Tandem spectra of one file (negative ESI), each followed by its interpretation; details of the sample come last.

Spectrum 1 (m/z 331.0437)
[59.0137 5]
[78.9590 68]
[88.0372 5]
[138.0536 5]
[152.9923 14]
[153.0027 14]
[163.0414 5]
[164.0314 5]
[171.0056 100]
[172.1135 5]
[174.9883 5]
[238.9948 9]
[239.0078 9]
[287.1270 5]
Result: C9H16O11P-; most likely C9H17O11P as [M-H]-. No structure assigned. Eluted at 6.0 min.
Fragment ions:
59.0137 = C2H3O2-
78.9590 = O3P-
153.0027 = C3H5O7-
163.0414 = C9H7O3-
171.0056 = C3H8O6P-
174.9883 = C5H3O7-
238.9948 = C6H8O8P- (C3H8O3 lost)

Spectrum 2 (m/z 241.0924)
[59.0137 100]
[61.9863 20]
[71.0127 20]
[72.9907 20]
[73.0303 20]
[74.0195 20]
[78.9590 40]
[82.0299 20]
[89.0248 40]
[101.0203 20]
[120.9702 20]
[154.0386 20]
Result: Tentative composition C8H17O8-. A better scan would help confirm this. The spectrum may be mixed. Eluted at 6.0 min.
Fragment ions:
59.0137 = C2H3O2-
71.0127 = C3H3O2-
73.0303 = C3H5O2-
89.0248 = C3H5O3-

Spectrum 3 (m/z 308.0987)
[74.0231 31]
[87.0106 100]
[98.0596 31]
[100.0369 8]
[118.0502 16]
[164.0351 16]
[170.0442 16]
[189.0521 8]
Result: [M-H]- of C11H19NO9; a weak lead is N-acetylneuraminate, CC(=O)NC1C(O)CC(O)(C(=O)O)OC1C(O)C(O)CO or something close to it. Eluted at 6.1 min.
Candidates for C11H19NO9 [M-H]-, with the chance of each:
N-acetylneuraminate, CC(=O)NC1C(O)CC(O)(C(=O)O)OC1C(O)C(O)CO: 0.45
Aceneuramic acid, CC(=O)NC(C(O)CC(=O)C(=O)O)C(O)C(O)C(O)CO: 0.05
something else: 0.50
Fragment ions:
118.0502 = C4H8NO3-
164.0351 = C8H6NO3-

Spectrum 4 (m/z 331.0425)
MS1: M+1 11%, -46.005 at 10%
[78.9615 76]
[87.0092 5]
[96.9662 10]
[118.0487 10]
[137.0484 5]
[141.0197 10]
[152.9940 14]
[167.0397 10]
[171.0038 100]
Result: Composition C9H16O11P-; not identified further. A better scan would help confirm this. Some main peaks are unassigned, so the spectrum may be mixed. Eluted at 6.1 min.

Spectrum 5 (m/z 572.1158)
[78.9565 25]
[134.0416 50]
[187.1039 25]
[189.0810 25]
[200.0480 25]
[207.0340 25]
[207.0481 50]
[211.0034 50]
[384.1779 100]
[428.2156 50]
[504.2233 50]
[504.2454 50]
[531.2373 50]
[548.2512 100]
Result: Tentative composition C19H23N7O12P-. A better scan would help confirm this. The spectrum may be mixed. Eluted at 6.1 min.

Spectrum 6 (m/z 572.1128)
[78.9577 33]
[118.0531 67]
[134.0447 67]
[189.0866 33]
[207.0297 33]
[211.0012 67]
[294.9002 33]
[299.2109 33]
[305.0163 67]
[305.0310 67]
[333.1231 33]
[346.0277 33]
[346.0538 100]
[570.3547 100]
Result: C19H23N7O12P-; most likely C19H24N7O12P as [M-H]-. No structure assigned. A better scan would help confirm this. The spectrum may be mixed. Eluted at 6.1 min.
Candidates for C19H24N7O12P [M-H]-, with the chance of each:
Nc1ncnc2c1ncn2C1OC(CO)C(OP(=O)(O)OCC2OC(n3ccc(=O)[nH]c3=O)C(O)C2O)C1O: 0.27
Uridylyladenosine, Nc1ncnc2c1ncn2C1OC(COP(=O)(O)OC2C(CO)OC(n3ccc(=O)[nH]c3=O)C2O)C(O)C1O: 0.06
Nc1ncnc2c1ncn2C1OC(CO)C(O)C1OP(=O)(O)OCC1OC(n2ccc(=O)[nH]c2=O)C(O)C1O: 0.06
something else: 0.61
Fragment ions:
78.9577 = O3P-

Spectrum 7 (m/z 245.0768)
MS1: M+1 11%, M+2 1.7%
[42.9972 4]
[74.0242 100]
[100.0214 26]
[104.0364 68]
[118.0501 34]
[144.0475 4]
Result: Low-mass fragments fit 118.0501 C4H8NO3-, 74.0242 C2H4NO2-. Commonly read as 74.0242 (glycinate), though other structures fit. Tentative formulas, best first: C9H13N2O6-, score 0.34. Eluted at 6.1 min.

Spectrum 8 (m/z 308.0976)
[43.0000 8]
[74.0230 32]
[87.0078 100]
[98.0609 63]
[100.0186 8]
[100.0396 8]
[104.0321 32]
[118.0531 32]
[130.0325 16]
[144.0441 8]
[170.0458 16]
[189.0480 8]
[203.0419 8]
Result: [M-H]- of C11H19NO9; a weak lead is N-acetylneuraminate, CC(=O)NC1C(O)CC(O)(C(=O)O)OC1C(O)C(O)CO or something close to it. Eluted at 6.1 min.
Candidates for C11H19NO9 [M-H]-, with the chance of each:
N-acetylneuraminate, CC(=O)NC1C(O)CC(O)(C(=O)O)OC1C(O)C(O)CO: 0.45
Aceneuramic acid, CC(=O)NC(C(O)CC(=O)C(=O)O)C(O)C(O)C(O)CO: 0.05
something else: 0.50
Fragment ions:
87.0078 = C3H3O3-
98.0609 = C5H8NO-
100.0396 = C4H6NO2-
144.0441 = C9H6NO-
170.0458 = C7H8NO4-
203.0419 = C4H11O9-

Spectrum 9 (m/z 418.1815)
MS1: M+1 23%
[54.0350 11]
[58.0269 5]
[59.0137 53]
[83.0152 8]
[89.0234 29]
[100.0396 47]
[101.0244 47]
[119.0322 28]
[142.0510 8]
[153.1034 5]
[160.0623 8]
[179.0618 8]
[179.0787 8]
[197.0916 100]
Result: C17H28N3O9-; most likely C17H29N3O9 as [M-H]-. No structure assigned. Eluted at 6.1 min.
Candidates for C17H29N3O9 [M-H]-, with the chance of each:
CC(=O)NC1C(OC(C)C(N)C(=O)N2CCCC2C(=O)O)OC(CO)C(O)C1O (in silico): 0.11
CC(=O)NC1C(OC(C)C(NC(=O)C2CCCN2)C(=O)O)OC(CO)C(O)C1O (in silico): 0.07
something else: 0.82
Fragment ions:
54.0350 = C3H4N-
59.0137 = C2H3O2-
83.0152 = C4H3O2-
89.0234 = C3H5O3-
100.0396 = C4H6NO2-
101.0244 = C4H5O3-
142.0510 = C6H8NO3-
153.1034 = C8H13N2O-
160.0623 = C6H10NO4-
179.0618 = C12H7N2-
197.0916 = C9H13N2O3-

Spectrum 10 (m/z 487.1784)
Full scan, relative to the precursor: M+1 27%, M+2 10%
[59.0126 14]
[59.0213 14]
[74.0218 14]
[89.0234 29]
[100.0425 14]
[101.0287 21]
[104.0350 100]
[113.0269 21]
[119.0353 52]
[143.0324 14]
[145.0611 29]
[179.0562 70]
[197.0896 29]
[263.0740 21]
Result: Low-mass fragments fit 145.0611 C5H9N2O3-, 104.0350 C3H6NO3-, 89.0234 C3H5O3-, 59.0126 C2H3O2-. Commonly read as 89.0234 (lactate), though other structures fit. Eluted at 6.1 min.

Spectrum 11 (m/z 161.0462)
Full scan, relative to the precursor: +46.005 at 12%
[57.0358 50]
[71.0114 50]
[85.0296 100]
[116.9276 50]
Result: C6H9O5-; most likely C6H10O5 as [M-H]-. No structure assigned. Eluted at 6.1 min.
Candidates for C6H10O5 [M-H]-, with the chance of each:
Streptose, CC(O)C(O)(C=O)C(O)C=O: 0.14
1,6-anhydro-b-glucose, OC1C2COC(O2)C(O)C1O: 0.07
something else: 0.79
Fragment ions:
57.0358 = C3H5O-
85.0296 = C4H5O2- (C2H4O3 lost)

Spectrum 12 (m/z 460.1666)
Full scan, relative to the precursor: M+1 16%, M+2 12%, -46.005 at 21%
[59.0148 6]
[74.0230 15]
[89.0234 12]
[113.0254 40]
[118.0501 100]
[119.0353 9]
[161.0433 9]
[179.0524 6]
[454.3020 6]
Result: Tentative composition C16H30NO14-. Eluted at 6.1 min.
Fragment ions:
59.0148 = C2H3O2-
89.0234 = C3H5O3-
113.0254 = C5H5O3-
118.0501 = C4H8NO3-
119.0353 = C4H7O4-

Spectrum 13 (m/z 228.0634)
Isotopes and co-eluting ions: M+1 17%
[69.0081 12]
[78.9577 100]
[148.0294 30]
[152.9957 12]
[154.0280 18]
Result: Tentative formulas, best first: C6H15NO6P-, score 0.52. Under C6H15NO6P-: peaks explained: 154.0280 C3H9NO4P-, 152.9957 C3H6O5P-, 78.9577 O3P-. Eluted at 6.2 min.

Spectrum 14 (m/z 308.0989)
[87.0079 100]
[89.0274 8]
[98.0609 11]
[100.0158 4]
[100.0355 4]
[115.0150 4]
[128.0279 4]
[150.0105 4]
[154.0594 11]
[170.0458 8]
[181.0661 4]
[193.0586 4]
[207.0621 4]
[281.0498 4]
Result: [M-H]- of C11H19NO9, probably N-acetylneuraminate, CC(=O)NC1C(O)CC(O)(C(=O)O)OC1C(O)C(O)CO. Eluted at 6.2 min.
Candidates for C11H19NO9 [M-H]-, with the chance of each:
N-acetylneuraminate, CC(=O)NC1C(O)CC(O)(C(=O)O)OC1C(O)C(O)CO: 0.77
Aceneuramic acid, CC(=O)NC(C(O)CC(=O)C(=O)O)C(O)C(O)C(O)CO: 0.08
something else: 0.15
Fragment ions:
87.0079 = C3H3O3-
98.0609 = C5H8NO-
170.0458 = C7H8NO4-

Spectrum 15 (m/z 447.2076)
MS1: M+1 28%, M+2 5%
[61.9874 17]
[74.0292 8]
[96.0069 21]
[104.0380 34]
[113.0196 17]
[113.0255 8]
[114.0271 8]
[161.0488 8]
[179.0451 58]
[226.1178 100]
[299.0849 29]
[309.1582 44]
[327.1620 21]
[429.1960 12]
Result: Mass differences fit H2O to 429.1960. Low-mass fragments fit 113.0255 C5H5O3-. Eluted at 6.2 min.

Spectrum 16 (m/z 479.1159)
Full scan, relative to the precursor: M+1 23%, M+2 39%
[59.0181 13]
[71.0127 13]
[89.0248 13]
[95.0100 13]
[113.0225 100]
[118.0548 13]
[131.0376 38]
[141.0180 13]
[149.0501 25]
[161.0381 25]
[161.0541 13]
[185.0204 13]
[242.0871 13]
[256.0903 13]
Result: Composition C16H28ClO14-; not identified further. This ion alone may not settle the call. Some main peaks are unassigned, so the spectrum may be mixed. Eluted at 6.2 min.

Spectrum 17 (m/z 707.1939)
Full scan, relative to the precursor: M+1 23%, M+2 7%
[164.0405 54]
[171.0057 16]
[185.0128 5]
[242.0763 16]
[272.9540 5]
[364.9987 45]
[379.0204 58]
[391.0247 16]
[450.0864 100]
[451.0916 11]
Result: No annotation. Eluted at 6.2 min.

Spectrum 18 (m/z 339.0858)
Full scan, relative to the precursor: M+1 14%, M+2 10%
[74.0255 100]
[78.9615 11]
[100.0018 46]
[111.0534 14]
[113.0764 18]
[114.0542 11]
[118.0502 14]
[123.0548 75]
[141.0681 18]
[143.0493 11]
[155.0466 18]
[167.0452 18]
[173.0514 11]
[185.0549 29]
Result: Low-mass fragments fit 118.0502 C4H8NO3-, 74.0255 C2H4NO2-. Commonly read as 74.0255 (glycinate), though other structures fit. Eluted at 6.2 min.

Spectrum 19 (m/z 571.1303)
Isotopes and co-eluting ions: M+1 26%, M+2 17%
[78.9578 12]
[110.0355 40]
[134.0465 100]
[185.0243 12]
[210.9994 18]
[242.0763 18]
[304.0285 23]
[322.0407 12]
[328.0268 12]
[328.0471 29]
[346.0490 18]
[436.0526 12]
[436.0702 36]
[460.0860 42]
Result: Unassigned. Eluted at 6.2 min.

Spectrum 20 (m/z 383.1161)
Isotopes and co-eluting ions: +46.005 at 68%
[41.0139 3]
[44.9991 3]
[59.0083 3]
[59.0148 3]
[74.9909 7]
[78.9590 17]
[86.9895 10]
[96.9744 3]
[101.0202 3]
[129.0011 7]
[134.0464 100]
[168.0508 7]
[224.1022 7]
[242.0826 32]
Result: [M-H]- of C14H20N6O5S; best candidate, uncertain: S-adenosylhomocysteine, Nc1ncnc2c1ncn2C1OC(CSCCC(N)C(=O)O)C(O)C1O. Eluted at 6.2 min.
Candidates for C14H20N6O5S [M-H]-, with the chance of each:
S-adenosylhomocysteine, Nc1ncnc2c1ncn2C1OC(CSCCC(N)C(=O)O)C(O)C1O: 0.58
Nc1ncnc2c1ncn2C1OC(C(S)CCC(N)C(=O)O)C(O)C1O: 0.05
something else: 0.37
Fragment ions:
74.9909 = C2H3OS-
129.0011 = C5H5O2S-

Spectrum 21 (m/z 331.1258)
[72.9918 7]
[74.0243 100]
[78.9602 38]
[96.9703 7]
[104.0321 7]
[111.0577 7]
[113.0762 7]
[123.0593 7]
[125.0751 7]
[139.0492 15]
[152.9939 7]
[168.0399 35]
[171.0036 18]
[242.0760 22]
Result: Low-mass fragments fit 168.0399 C6H6N3O3-, 111.0577 C5H7N2O-, 74.0243 C2H4NO2-, 72.9918 C2HO3-. Commonly read as 74.0243 (glycinate), though other structures fit. Eluted at 6.2 min.

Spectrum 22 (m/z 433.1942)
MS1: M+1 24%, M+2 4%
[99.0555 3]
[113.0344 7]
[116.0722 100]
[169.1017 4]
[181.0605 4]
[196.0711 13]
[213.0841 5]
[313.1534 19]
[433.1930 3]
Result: C17H29N4O9-; most likely C17H30N4O9 as [M-H]-. No structure assigned. Eluted at 6.2 min.
Fragment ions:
113.0344 = C4H5N2O2-
116.0722 = C5H10NO2-
169.1017 = C13H13-
181.0605 = C8H9N2O3-
196.0711 = C8H10N3O3-
213.0841 = C4H13N4O6-
313.1534 = C13H21N4O5-
433.1930 = C17H29N4O9- (precursor)

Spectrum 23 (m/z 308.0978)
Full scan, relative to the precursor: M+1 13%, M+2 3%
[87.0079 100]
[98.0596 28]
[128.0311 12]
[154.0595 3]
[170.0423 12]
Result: Composition C11H18NO9-; not identified further. Likely class: Organooxygen compounds. A better scan would help confirm this. Eluted at 6.2 min.
Fragment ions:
87.0079 = C3H3O3-

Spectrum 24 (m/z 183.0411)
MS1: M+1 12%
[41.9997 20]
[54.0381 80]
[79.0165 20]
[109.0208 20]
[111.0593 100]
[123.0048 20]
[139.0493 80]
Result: Tentative composition C7H7N2O4-. A better scan would help confirm this. Some main peaks are unassigned, so the spectrum may be mixed. Eluted at 6.3 min.

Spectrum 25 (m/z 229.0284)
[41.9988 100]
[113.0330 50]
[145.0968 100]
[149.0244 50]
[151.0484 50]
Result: Composition C8H9N2O4S-; not identified further. This ion alone may not settle the call. Some main peaks are unassigned, so the spectrum may be mixed. Eluted at 6.3 min.

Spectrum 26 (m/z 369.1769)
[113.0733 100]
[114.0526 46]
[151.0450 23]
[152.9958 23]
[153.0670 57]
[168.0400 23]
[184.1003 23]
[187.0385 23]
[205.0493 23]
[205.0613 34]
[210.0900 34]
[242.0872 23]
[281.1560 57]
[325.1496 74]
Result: Low-mass fragments fit 168.0400 C6H6N3O3-, 113.0733 C5H9N2O-. Eluted at 6.3 min.

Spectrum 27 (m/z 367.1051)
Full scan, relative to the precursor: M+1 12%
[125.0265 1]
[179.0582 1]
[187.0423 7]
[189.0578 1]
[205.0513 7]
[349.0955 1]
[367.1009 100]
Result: Composition C17H19O9-; not identified further. A better scan would help confirm this. Eluted at 6.3 min.

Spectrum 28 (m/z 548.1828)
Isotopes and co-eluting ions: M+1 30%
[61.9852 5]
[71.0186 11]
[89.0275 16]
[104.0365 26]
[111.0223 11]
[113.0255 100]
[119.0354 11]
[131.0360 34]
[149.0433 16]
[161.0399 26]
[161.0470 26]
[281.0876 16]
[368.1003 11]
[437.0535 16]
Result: Low-mass fragments fit 113.0255 C5H5O3-. Commonly read as 113.0255 (hexuronic acid or hexose fragment), though other structures fit. Eluted at 6.3 min.

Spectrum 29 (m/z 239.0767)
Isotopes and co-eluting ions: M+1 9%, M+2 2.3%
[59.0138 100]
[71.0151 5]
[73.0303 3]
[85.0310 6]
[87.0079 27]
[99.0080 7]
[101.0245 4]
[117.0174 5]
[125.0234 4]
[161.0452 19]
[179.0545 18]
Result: [M+CH3COO]- of C6H12O6; probably myo-Inositol, OC1C(O)C(O)C(O)C(O)C1O or a near isomer. Eluted at 6.3 min.
Candidates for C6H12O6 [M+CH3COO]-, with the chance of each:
myo-Inositol, OC1C(O)C(O)C(O)C(O)C1O: 0.71
something else: 0.29
Fragment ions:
59.0138 = C2H3O2-
71.0151 = C3H3O2-
87.0079 = C3H3O3-
99.0080 = C4H3O3-
161.0452 = C6H9O5- (C2H6O3 lost)
179.0545 = C6H11O6- (C2H4O2 lost)

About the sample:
Organism: Homo sapiens
Mass spectrometer: ABI Sciex 6600 TripleTOF
Strain: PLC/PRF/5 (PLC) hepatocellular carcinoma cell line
Genotype: circLARP2 knockout
Material: Cultured cells
Sample: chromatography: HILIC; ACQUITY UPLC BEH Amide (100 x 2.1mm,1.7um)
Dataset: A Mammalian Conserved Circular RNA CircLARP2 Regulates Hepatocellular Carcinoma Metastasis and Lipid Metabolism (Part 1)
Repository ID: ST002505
